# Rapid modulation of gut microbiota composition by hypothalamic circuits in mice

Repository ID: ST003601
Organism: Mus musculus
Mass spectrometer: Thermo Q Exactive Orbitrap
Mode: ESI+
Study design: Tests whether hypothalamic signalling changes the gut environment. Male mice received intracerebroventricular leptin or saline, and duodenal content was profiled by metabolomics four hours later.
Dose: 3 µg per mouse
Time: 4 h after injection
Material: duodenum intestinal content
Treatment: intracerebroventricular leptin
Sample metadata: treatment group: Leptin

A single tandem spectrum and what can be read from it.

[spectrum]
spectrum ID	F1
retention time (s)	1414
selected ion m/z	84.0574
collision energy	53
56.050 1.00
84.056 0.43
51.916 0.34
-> Composition C3H6N3+; not identified further. The spectrum may be mixed.
